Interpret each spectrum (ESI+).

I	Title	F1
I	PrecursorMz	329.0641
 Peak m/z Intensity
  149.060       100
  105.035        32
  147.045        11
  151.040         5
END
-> [M+Na]+ of C15H14O7; best candidate, uncertain: Epigallocatechin, Oc1cc(O)c2c(c1)OC(c1cc(O)c(O)c(O)c1)C(O)C2. Another ion of the same compound would help confirm this. (p = 0.68). Retention 58 s.
Peak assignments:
- 147.045 C9H7O2+
- 149.060 C9H9O2+
- 151.040 C8H7O3+

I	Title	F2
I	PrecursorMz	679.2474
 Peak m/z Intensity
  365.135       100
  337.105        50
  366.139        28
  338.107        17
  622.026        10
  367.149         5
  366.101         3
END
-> Formula candidates: C33H40N2NaO12+, score 0.23. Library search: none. Retention 11 s.

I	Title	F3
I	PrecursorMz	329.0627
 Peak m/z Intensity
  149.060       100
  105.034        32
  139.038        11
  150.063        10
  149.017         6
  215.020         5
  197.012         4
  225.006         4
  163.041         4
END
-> [M+Na]+ of C15H14O7; best candidate, uncertain: Epigallocatechin, Oc1cc(O)c2c(c1)OC(c1cc(O)c(O)c(O)c1)C(O)C2. Another ion of the same compound would help confirm this. (p = 0.55). Retention 89 s.
Peak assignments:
- 105.034 C7H5O+
- 149.060 C9H9O2+
- 215.020 C8H7O7+

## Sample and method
Source given for the study: food metagenome
Mass spectrometer: maXis
This injection: extract: ethanol extraction; material: blueberry kombucha (homemade); beverage category: kombucha; method: C18 RP-UHPLC, positive mode, Bruker maXis Impact
Dataset: GFOP beverage
Repository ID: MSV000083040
